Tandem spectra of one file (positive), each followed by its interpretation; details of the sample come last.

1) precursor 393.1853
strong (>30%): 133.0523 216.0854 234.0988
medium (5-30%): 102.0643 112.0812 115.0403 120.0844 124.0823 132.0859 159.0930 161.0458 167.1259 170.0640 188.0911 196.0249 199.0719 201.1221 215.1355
Small ions: 115.0403 C5H7O3+. Observed at 2.2 min.

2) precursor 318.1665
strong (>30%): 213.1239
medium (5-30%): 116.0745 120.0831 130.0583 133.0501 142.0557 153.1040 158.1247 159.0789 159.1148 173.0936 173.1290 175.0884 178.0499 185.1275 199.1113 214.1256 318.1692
Small ions: 153.1040 C8H13N2O+. Observed at 2.4 min.

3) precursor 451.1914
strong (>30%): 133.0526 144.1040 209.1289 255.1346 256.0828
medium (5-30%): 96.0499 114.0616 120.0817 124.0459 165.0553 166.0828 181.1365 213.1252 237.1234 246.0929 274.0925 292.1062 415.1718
Neutral losses: 2 H2O to 415.1718. Small ions: 120.0817 C8H10N+. Observed at 2.5 min.

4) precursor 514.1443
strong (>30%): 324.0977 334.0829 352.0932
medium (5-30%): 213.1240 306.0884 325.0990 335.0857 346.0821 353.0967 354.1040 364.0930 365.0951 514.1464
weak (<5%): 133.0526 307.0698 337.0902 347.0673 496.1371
Neutral losses: C6H10O5 to 352.0932, C6H12O6 to 334.0829. Formula candidates: C24H24N3O10+, score 0.23. Observed at 2.7 min.

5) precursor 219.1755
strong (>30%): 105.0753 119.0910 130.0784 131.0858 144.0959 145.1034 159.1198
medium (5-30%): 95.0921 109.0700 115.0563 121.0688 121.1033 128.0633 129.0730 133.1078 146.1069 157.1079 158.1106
Not annotated. Observed at 3.5 min.

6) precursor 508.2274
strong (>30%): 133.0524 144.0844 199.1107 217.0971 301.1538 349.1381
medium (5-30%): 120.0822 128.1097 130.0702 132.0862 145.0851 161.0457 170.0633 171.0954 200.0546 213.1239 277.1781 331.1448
Small ions: 120.0822 C8H10N+. Observed at 3.5 min.

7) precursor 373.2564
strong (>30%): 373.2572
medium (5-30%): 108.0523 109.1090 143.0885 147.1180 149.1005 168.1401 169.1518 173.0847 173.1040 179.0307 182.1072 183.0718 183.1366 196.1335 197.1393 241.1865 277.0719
Small ions: 168.1401 C10H18NO+, 147.1180 C11H15+. Observed at 3.8 min.

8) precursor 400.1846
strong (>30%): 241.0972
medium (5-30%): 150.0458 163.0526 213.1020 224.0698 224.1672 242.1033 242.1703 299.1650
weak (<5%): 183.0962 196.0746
Ion C21H26N3O5+, likely [M+H]+ of C21H25N3O5; structure open. (p = 0.75). Observed at 4.1 min.
Peak assignments: 213.1020 C13H13N2O+; 224.1672 C13H22NO2+; 241.0972 C14H13N2O2+; 299.1650 C19H23O3+

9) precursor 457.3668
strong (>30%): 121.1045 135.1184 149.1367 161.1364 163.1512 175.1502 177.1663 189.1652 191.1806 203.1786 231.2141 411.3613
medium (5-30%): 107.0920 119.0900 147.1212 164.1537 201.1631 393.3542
Ion formula probably C30H49O3+. This ion alone may not settle the call. Observed at 7.2 min.

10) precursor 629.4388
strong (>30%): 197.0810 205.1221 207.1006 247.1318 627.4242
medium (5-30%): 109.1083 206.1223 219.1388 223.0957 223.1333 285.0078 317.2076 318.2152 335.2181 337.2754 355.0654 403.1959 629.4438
Ion formula probably C38H61O7+. Observed at 8.2 min.

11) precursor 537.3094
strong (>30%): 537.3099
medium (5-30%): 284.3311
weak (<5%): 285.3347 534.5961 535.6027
Ion formula probably C31H47NaO4P+. This ion alone may not settle the call. Observed at 8.2 min.

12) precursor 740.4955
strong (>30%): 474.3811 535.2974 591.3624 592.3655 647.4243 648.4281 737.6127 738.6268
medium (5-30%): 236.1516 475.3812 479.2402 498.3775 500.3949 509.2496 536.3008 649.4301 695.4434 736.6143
Neutral losses: C2H7N to 695.4434. Formula candidates: C40H70NO11+, score 0.16. Observed at 9.1 min.

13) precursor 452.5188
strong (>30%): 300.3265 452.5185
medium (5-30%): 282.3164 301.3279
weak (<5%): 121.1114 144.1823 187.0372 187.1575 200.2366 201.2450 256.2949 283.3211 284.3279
Ion formula probably C31H66N+. Observed at 9.3 min.

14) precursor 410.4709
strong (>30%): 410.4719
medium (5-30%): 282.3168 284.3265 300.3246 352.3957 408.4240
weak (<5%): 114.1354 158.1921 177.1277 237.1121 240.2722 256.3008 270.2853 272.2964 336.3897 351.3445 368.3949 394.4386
Ion formula probably C28H60N+. Observed at 9.9 min.

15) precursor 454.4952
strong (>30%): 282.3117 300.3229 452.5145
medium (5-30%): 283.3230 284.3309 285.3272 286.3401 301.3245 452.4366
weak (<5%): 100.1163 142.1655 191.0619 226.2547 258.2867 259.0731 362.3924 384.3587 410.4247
Ion formula probably C30H64NO+. This scan alone may not settle the call. Much of the strong signal is not assigned to this ion. Observed at 10.4 min.

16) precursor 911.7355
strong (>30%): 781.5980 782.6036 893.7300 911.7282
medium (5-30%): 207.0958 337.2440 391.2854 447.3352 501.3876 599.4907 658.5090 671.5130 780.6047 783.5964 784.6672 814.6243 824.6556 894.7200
Neutral losses: NH3 to 894.7200, H2O to 893.7300. Observed at 11.1 min.

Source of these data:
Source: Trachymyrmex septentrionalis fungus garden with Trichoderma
Acquired on: impact
Sample: material: fungus garden; extract: dichloromethane-methanol 2:1
Study: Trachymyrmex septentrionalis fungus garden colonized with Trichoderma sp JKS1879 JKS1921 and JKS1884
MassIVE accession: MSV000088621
